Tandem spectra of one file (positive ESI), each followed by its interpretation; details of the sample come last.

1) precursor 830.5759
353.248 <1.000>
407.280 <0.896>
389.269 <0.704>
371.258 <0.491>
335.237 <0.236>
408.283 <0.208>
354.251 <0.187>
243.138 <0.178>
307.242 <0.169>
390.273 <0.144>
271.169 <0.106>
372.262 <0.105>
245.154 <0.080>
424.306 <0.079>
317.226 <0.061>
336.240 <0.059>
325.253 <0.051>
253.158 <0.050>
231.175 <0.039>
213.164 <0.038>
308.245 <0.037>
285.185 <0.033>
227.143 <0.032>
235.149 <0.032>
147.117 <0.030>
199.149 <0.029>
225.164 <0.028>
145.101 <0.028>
Likely 3-Dehydrocholic acid, CC(CCC(=O)O)C1CCC2C3C(O)CC4CC(=O)CCC4(C)C3CC(O)C12C or a close isomer (C24H38O5, [2M+NH4]+). Likely class: Steroids and steroid derivatives. Another ion of the same compound would help confirm this. Retention time: 4.0 min.
Annotated peaks: 243.138 C16H19O2+ | 245.154 C16H21O2+ | 253.158 C18H21O+ | 271.169 C18H23O2+ | 307.242 C23H31+ | 317.226 C24H29+ | 325.253 C23H33O+ | 335.237 C24H31O+ | 353.248 C24H33O2+ | 371.258 C24H35O3+ | 389.269 C24H37O4+ | 407.280 C24H39O5+ | 424.306 C24H42NO5+

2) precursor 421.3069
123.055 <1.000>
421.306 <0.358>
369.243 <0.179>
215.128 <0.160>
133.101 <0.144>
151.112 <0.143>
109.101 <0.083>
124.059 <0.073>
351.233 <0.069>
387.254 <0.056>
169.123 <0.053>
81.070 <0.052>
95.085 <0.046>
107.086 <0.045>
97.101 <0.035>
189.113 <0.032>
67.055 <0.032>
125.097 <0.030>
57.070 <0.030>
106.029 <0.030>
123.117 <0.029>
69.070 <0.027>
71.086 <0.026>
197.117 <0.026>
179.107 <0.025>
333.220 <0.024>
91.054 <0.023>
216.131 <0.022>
Ion formula probably C24H41N2O4+. Retention time: 4.1 min.
Annotated peaks: 81.070 C6H9+ | 95.085 C7H11+ | 107.086 C8H11+ | 109.101 C8H13+ | 123.055 C6H7N2O+ | 133.101 C10H13+ | 151.112 C10H15O+ | 169.123 C10H17O2+ | 215.128 C11H19O4+ | 421.306 C24H41N2O4+ precursor

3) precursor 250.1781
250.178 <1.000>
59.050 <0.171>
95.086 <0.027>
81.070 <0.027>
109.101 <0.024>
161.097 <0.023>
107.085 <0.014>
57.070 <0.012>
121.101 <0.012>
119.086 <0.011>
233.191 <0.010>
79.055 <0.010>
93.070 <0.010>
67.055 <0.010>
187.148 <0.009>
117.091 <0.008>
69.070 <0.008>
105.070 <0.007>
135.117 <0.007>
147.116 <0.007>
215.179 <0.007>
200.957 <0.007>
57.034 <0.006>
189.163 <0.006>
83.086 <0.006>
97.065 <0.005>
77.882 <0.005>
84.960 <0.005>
Tentatively 13-aminotridec-8-enoic acid, NCCCCC=CCCCCCCC(=O)O or a related isomer (C13H25NO2, [M+Na]+). Likely class: Fatty Acyls. Another ion of the same compound would help confirm this. Retention time: 4.1 min.
Annotated peaks: 57.070 C4H9+ | 59.050 C3H7O+ | 67.055 C5H7+ | 69.070 C5H9+ | 79.055 C6H7+ | 81.070 C6H9+ | 93.070 C7H9+ | 95.086 C7H11+ | 105.070 C8H9+ | 107.085 C8H11+ | 109.101 C8H13+ | 117.091 C6H13O2+ | 119.086 C9H11+ | 121.101 C9H13+ | 250.178 C13H25NNaO2+ precursor

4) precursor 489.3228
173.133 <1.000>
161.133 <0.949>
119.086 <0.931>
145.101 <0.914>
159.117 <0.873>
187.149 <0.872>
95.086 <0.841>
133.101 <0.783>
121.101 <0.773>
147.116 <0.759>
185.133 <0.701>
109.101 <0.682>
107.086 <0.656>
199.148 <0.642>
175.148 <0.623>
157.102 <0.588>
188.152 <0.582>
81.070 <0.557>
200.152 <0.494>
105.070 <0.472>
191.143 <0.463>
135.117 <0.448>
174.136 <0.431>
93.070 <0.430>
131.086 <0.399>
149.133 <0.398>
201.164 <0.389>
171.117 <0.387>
Likely formula C29H44O6 ([M+H]+, ion C29H45O6+). Retention time: 4.1 min.
Chance of each structure for C29H44O6 [M+H]+: CC1(C)CCC2(C(=O)O)CCC3=C(CCC4C3(C)CCC3C4(C)CC(O)C(O)C3(C)C(=O)O)C2C1: 0.28 | not listed: 0.72
Annotated peaks: 81.070 C6H9+ | 93.070 C7H9+ | 95.086 C7H11+ | 105.070 C8H9+ | 107.086 C8H11+ | 109.101 C8H13+ | 119.086 C9H11+ | 121.101 C9H13+ | 131.086 C10H11+ | 133.101 C10H13+ | 135.117 C10H15+ | 145.101 C11H13+ | 147.116 C11H15+ | 149.133 C11H17+ | 157.102 C12H13+ | 159.117 C12H15+ | 161.133 C12H17+ | 171.117 C13H15+ | 173.133 C13H17+ | 175.148 C13H19+ | 185.133 C14H17+ | 187.149 C14H19+ | 191.143 C13H19O+ | 199.148 C15H19+ | 201.164 C15H21+

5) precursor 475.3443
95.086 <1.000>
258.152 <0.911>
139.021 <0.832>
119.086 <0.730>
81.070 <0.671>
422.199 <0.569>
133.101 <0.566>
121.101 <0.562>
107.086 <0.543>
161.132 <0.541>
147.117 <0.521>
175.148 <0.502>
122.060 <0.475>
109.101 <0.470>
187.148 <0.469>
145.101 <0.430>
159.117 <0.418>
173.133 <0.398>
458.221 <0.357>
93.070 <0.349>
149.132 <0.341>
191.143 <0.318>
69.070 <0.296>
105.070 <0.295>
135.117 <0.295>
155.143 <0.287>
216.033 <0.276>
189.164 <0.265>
Likely formula C29H46O5 ([M+H]+, ion C29H47O5+). A better scan would help confirm this. Retention time: 4.1 min.
Annotated peaks: 69.070 C5H9+ | 81.070 C6H9+ | 93.070 C7H9+ | 95.086 C7H11+ | 105.070 C8H9+ | 107.086 C8H11+ | 109.101 C8H13+ | 119.086 C9H11+ | 121.101 C9H13+ | 133.101 C10H13+ | 135.117 C10H15+ | 145.101 C11H13+ | 147.117 C11H15+ | 149.132 C11H17+ | 155.143 C10H19O+ | 159.117 C12H15+ | 161.132 C12H17+ | 173.133 C13H17+ | 175.148 C13H19+ | 187.148 C14H19+ | 189.164 C14H21+ | 191.143 C13H19O+

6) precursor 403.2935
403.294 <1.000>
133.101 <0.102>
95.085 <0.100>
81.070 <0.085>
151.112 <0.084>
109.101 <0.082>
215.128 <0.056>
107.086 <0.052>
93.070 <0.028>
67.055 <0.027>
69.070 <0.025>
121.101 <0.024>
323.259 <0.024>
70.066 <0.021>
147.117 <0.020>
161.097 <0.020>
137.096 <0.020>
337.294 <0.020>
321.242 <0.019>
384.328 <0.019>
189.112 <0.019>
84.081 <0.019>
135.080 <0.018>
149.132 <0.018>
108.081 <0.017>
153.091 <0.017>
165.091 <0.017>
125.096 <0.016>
Likely formula C22H40N2O3 ([M+Na]+, ion C22H40N2NaO3+). Another ion of the same compound would help confirm this. Retention time: 4.1 min.
Annotated peaks: 67.055 C5H7+ | 69.070 C5H9+ | 70.066 C4H8N+ | 81.070 C6H9+ | 84.081 C5H10N+ | 93.070 C7H9+ | 95.085 C7H11+ | 107.086 C8H11+ | 108.081 C7H10N+ | 109.101 C8H13+ | 121.101 C9H13+ | 125.096 C8H13O+ | 133.101 C10H13+ | 135.080 C9H11O+ | 137.096 C9H13O+ | 147.117 C11H15+ | 149.132 C11H17+ | 151.112 C10H15O+ | 153.091 C9H13O2+ | 161.097 C11H13O+ | 165.091 C10H13O2+ | 215.128 C12H18NNaO+• | 321.242 C20H33O3+ loss of C2H7N2Na | 323.259 C20H35O3+ loss of C2H5N2Na | 403.294 C22H40N2NaO3+ precursor

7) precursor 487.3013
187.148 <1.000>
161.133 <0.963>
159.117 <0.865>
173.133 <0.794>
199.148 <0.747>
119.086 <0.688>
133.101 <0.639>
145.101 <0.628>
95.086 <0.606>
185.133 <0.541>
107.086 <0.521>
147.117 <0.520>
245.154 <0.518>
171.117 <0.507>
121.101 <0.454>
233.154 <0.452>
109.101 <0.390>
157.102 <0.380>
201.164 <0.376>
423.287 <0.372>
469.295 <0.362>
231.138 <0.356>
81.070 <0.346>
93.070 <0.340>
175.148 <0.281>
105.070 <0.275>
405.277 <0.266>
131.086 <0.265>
Ion formula probably C27H44NaO6+. Another ion of the same compound would help confirm this. Retention time: 4.1 min.
Annotated peaks: 81.070 C6H9+ | 93.070 C7H9+ | 95.086 C7H11+ | 105.070 C8H9+ | 107.086 C8H11+ | 109.101 C8H13+ | 119.086 C9H11+ | 121.101 C9H13+ | 131.086 C10H11+ | 133.101 C10H13+ | 145.101 C11H13+ | 147.117 C11H15+ | 157.102 C12H13+ | 159.117 C12H15+ | 161.133 C12H17+ | 171.117 C13H15+ | 173.133 C13H17+ | 175.148 C13H19+ | 185.133 C14H17+ | 187.148 C14H19+ | 199.148 C15H19+ | 201.164 C15H21+ | 231.138 C15H19O2+ | 233.154 C15H21O2+ | 245.154 C16H21O2+ | 423.287 C26H40NaO3+ loss of CH2O2 + H2O | 469.295 C27H42NaO5+ loss of H2O

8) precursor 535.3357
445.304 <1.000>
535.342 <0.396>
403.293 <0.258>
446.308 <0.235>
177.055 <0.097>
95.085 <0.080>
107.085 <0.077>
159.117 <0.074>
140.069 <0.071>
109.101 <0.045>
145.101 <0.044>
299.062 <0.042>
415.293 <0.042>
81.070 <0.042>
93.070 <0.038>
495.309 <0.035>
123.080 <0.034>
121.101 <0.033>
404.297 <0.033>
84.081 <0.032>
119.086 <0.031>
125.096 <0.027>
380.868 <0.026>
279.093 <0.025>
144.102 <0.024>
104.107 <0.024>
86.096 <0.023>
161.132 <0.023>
Losses from the precursor: C5H8O4 to 403.293. Fragments with one fitting formula: 159.117 C12H15+, 107.085 C8H11+, 95.085 C7H11+. No formula scored well. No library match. Retention time: 4.1 min.

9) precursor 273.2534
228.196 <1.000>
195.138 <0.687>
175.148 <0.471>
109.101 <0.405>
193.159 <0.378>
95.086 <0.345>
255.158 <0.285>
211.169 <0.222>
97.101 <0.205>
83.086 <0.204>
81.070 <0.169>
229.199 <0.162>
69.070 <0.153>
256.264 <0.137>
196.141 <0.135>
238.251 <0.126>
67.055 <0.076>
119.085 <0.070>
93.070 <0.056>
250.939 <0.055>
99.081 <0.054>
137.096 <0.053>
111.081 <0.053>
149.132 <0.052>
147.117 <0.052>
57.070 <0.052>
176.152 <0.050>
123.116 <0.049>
Losses from the precursor: C2H7N to 228.196. Fragments with one fitting formula: 99.081 C6H11O+, 97.101 C7H13+, 83.086 C6H11+, 81.070 C6H9+, 69.070 C5H9+, 67.055 C5H7+, 57.070 C4H9+. No formula scored well. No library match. Retention time: 4.2 min.

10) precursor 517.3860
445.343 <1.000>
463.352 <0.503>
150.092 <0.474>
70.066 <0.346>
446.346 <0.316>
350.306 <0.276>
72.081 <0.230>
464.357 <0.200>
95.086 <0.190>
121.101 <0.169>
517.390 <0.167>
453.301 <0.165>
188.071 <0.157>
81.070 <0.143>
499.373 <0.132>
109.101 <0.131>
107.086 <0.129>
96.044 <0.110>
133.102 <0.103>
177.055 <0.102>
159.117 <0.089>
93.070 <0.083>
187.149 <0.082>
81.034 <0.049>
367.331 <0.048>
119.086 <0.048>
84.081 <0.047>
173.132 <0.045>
Fragments with one fitting formula: 159.117 C12H15+, 133.102 C10H13+, 121.101 C9H13+, 109.101 C8H13+, 107.086 C8H11+, 95.086 C7H11+, 93.070 C7H9+, 81.070 C6H9+, 72.081 C4H10N+, 70.066 C4H8N+. Tentative formulas, best first: C27H53N2O7+ (score 0.39, explains 96%). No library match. Retention time: 4.2 min.

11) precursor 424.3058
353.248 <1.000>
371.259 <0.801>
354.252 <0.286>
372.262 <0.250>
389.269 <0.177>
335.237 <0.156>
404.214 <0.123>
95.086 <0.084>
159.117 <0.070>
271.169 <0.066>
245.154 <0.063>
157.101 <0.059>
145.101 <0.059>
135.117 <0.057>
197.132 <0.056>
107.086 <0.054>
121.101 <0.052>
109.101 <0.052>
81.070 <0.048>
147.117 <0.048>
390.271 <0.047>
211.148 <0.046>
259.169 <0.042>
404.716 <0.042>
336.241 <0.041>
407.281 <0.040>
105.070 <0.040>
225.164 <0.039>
Likely 3-Dehydrocholic acid, CC(CCC(=O)O)C1CCC2C3C(O)CC4CC(=O)CCC4(C)C3CC(O)C12C or a close isomer (C24H38O5, [M+NH4]+). Likely class: Steroids and steroid derivatives. Retention time: 4.2 min.
Chance of each structure for C24H38O5 [M+NH4]+: 3-Dehydrocholic acid, CC(CCC(=O)O)C1CCC2C3C(O)CC4CC(=O)CCC4(C)C3CC(O)C12C: 0.38 | not listed: 0.62
Annotated peaks: 81.070 C6H9+ | 95.086 C7H11+ | 107.086 C8H11+ | 109.101 C8H13+ | 121.101 C9H13+ | 135.117 C10H15+ | 145.101 C11H13+ | 147.117 C11H15+ | 157.101 C12H13+ | 159.117 C12H15+ | 197.132 C15H17+ | 211.148 C16H19+ | 335.237 C24H31O+ loss of H11NO4 | 353.248 C24H33O2+ loss of H9NO3 | 371.259 C24H35O3+ loss of 2 H2O + NH3 | 389.269 C24H37O4+ loss of H2O + NH3 | 407.281 C24H39O5+ loss of NH3

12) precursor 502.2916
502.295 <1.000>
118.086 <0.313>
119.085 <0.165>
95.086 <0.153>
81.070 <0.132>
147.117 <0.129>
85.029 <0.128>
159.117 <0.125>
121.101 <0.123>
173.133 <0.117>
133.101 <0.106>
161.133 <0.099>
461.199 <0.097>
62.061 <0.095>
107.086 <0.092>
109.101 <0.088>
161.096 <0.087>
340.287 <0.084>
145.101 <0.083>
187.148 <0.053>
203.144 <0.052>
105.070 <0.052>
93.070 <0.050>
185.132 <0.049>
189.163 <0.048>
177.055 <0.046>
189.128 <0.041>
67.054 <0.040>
Fragments with one fitting formula: 173.133 C13H17+, 161.133 C12H17+, 159.117 C12H15+, 147.117 C11H15+, 145.101 C11H13+, 133.101 C10H13+, 121.101 C9H13+, 119.085 C9H11+, 118.086 C5H12NO2+, 109.101 C8H13+, 107.086 C8H11+, 105.070 C8H9+, 95.086 C7H11+, 93.070 C7H9+, 85.029 C4H5O2+, 81.070 C6H9+, 67.054 C5H7+, 62.061 C2H8NO+. Tentative formulas, best first: C27H40N3O6+ (score 0.13, explains 95%). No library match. Retention time: 4.2 min.

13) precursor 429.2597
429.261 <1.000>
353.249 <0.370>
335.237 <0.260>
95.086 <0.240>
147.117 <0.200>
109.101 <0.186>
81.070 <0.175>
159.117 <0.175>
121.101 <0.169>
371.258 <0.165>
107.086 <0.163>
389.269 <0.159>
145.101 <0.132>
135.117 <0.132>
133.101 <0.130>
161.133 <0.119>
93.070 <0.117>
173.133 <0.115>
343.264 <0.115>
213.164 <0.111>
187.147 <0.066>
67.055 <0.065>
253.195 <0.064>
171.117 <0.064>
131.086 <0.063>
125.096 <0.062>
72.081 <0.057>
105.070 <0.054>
Tentatively CC(CCC(=O)O)C1CCC2C3C(=O)C(O)C4CC(O)CCC4(C)C3CCC12C or a related isomer (C24H38O5, [M+Na]+). Likely class: Steroids and steroid derivatives. Retention time: 4.2 min.
Annotated peaks: 67.055 C5H7+ | 81.070 C6H9+ | 93.070 C7H9+ | 95.086 C7H11+ | 105.070 C8H9+ | 107.086 C8H11+ | 109.101 C8H13+ | 121.101 C9H13+ | 125.096 C8H13O+ | 131.086 C10H11+ | 133.101 C10H13+ | 135.117 C10H15+ | 145.101 C11H13+ | 147.117 C11H15+ | 159.117 C12H15+ | 161.133 C12H17+ | 171.117 C13H15+ | 173.133 C13H17+ | 213.164 C16H21+ | 253.195 C19H25+ | 335.237 C24H31O+ loss of H7NaO4 | 343.264 C23H35O2+ loss of CH3NaO3 | 353.249 C24H33O2+ loss of H5NaO3 | 429.261 C24H38NaO5+ precursor

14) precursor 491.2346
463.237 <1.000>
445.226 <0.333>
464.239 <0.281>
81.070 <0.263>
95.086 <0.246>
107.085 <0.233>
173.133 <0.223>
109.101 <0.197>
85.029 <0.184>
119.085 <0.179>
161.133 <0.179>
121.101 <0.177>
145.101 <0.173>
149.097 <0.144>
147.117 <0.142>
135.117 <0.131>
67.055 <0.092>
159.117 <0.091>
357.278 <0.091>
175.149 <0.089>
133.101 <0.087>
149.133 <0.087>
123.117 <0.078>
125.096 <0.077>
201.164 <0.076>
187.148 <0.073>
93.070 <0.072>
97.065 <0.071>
Tentative formulas, best first: C19H39O14+ (score 0.60, explains 91%); C32H31N2O3+ (score 0.25, explains 91%). If right, neutral C19H38O14, [M+H]+. Under C19H39O14+: peaks explained: 463.237 C18H39O13+, 445.226 C18H37O12+, 201.164 C15H21+, 187.148 C14H19+, 175.149 C13H19+, 173.133 C13H17+, 161.133 C12H17+, 159.117 C12H15+, 149.133 C11H17+, 149.097 C10H13O+, 147.117 C11H15+, 145.101 C11H13+, 135.117 C10H15+, 133.101 C10H13+, 125.096 C8H13O+, 123.117 C9H15+, 121.101 C9H13+, 119.085 C9H11+, 109.101 C8H13+, 107.085 C8H11+, 97.065 C6H9O+, 95.086 C7H11+, 93.070 C7H9+, 85.029 C4H5O2+, 81.070 C6H9+, 67.055 C5H7+. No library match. Retention time: 4.2 min.

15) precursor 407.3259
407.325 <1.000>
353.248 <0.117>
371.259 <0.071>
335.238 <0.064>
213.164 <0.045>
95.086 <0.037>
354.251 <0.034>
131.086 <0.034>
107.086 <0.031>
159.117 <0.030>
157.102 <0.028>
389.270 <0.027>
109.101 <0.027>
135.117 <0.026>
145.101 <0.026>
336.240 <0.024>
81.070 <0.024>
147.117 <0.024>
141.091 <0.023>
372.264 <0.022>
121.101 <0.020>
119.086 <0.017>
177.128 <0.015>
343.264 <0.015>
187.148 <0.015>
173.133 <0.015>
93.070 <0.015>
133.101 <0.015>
Fragments with one fitting formula: 173.133 C13H17+, 159.117 C12H15+, 157.102 C12H13+, 147.117 C11H15+, 145.101 C11H13+, 141.091 C8H13O2+, 135.117 C10H15+, 133.101 C10H13+, 131.086 C10H11+, 121.101 C9H13+, 119.086 C9H11+, 109.101 C8H13+, 107.086 C8H11+, 95.086 C7H11+, 93.070 C7H9+, 81.070 C6H9+. No formula scored well. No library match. Retention time: 4.2 min.

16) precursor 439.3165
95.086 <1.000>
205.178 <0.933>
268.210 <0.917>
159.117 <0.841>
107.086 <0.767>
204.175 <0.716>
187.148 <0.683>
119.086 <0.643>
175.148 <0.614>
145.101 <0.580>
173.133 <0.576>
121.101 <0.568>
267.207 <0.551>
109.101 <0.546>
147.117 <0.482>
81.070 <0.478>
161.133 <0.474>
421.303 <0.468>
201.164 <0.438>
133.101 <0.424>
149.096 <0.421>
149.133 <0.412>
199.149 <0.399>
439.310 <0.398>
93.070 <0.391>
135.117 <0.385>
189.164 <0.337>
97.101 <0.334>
Ion formula probably C24H43N2O5+. Another ion of the same compound would help confirm this. Retention time: 4.3 min.
Annotated peaks: 81.070 C6H9+ | 93.070 C7H9+ | 95.086 C7H11+ | 97.101 C7H13+ | 107.086 C8H11+ | 109.101 C8H13+ | 119.086 C9H11+ | 121.101 C9H13+ | 133.101 C10H13+ | 135.117 C10H15+ | 145.101 C11H13+ | 147.117 C11H15+ | 149.096 C10H13O+ | 149.133 C11H17+ | 159.117 C12H15+ | 161.133 C12H17+ | 173.133 C13H17+ | 175.148 C13H19+ | 187.148 C14H19+ | 189.164 C14H21+ | 199.149 C15H19+ | 201.164 C15H21+ | 204.175 C14H22N+ | 267.207 C15H27N2O2+

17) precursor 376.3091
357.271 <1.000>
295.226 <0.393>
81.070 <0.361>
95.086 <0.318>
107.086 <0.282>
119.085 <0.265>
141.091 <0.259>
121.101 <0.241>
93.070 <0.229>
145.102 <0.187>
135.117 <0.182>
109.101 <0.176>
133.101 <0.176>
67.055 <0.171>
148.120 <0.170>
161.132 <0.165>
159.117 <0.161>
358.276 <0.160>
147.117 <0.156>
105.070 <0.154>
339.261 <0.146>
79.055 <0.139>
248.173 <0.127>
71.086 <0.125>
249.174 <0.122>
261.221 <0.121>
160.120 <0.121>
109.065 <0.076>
Fragments with one fitting formula: 161.132 C12H17+, 159.117 C12H15+, 147.117 C11H15+, 145.102 C11H13+, 135.117 C10H15+, 133.101 C10H13+, 121.101 C9H13+, 119.085 C9H11+, 109.101 C8H13+, 107.086 C8H11+, 105.070 C8H9+, 95.086 C7H11+, 93.070 C7H9+, 81.070 C6H9+, 79.055 C6H7+, 71.086 C5H11+, 67.055 C5H7+. No formula scored well. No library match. Retention time: 4.3 min.

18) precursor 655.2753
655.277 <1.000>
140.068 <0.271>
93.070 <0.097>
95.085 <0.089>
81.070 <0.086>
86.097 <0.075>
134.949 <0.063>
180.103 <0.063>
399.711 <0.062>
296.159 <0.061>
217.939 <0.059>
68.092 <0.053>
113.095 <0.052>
Ion formula probably C36H39N4O8+. A better scan would help confirm this. Retention time: 4.3 min.

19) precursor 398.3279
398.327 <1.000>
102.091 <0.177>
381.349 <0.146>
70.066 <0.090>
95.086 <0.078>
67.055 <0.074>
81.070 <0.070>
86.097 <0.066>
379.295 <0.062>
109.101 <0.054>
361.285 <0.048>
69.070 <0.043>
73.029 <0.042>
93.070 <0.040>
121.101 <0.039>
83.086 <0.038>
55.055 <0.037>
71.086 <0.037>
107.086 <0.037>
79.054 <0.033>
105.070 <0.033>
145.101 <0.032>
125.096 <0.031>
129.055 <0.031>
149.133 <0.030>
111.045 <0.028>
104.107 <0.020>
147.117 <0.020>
Ion formula probably C23H44NO4+. A better scan would help confirm this. Retention time: 4.3 min.
Annotated peaks: 55.055 C4H7+ | 67.055 C5H7+ | 69.070 C5H9+ | 70.066 C4H8N+ | 71.086 C5H11+ | 73.029 C3H5O2+ | 79.054 C6H7+ | 81.070 C6H9+ | 83.086 C6H11+ | 86.097 C5H12N+ | 93.070 C7H9+ | 95.086 C7H11+ | 102.091 C5H12NO+ | 104.107 C5H14NO+ | 105.070 C8H9+ | 107.086 C8H11+ | 109.101 C8H13+ | 111.045 C6H7O2+ | 121.101 C9H13+ | 125.096 C8H13O+ | 129.055 C6H9O3+ | 145.101 C11H13+ | 147.117 C11H15+ | 149.133 C11H17+ | 398.327 C23H44NO4+ precursor

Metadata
Sample origin: Mus musculus
Instrument: Q Exactive
Material: feces
Method: C18 UHPLC, Q Exactive, positive mode
Strain: C57BL/6N
Project: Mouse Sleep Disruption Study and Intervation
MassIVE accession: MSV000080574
